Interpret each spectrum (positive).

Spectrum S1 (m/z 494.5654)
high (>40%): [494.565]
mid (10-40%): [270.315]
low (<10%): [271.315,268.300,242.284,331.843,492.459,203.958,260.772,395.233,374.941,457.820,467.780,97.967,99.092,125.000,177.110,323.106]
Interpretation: [M]+ of C34H72N; a weak lead is Dihexadecyldimethylammonium, CCCCCCCCCCCCCCCC[N+](C)(C)CCCCCCCCCCCCCCCC or something close to it. Eluted at 129 s.
Peak assignments: m/z 242.284 C16H36N+; m/z 268.300 C18H38N+; m/z 270.315 C18H40N+; m/z 494.565 C34H72N+ (precursor)
Chance of each structure for C34H72N [M]+: Dihexadecyldimethylammonium, CCCCCCCCCCCCCCCC[N+](C)(C)CCCCCCCCCCCCCCCC: 0.21; something else: 0.79

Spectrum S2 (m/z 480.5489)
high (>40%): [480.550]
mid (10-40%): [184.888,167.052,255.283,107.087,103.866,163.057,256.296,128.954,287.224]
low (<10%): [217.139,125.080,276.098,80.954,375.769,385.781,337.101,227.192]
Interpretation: Best ion formula, uncertain: C33H70N+. This scan alone may not settle the call. Eluted at 139 s.

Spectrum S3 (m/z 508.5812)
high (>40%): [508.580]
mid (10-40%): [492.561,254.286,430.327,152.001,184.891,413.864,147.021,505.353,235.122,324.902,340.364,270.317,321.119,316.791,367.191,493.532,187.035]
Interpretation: Best ion formula, uncertain: C35H74N+. Much of the strong signal is not assigned to this ion. Eluted at 197 s.

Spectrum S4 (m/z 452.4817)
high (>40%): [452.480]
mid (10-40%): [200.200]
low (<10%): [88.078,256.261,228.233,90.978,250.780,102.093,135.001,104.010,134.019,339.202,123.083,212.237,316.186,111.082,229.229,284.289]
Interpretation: Best ion formula, uncertain: C30H62NO+. Eluted at 211 s.

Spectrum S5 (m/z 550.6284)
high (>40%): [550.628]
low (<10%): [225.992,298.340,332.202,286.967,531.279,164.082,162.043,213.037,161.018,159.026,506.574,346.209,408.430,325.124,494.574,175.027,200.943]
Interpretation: Best ion formula, uncertain: C38H80N+. Eluted at 225 s.

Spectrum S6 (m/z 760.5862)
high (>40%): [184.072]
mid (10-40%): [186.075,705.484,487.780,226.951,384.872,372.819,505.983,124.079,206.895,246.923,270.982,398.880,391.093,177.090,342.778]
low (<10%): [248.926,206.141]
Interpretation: Best ion formula, uncertain: C42H83NO8P+. Eluted at 231 s.

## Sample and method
MS platform: maXis
This injection: method: C18 reversed-phase, positive ESI, maXis qTOF; run type: blank
Data set: Cross Sectional CF Sputum Samples
Keywords: cystic fibrosis, sputum
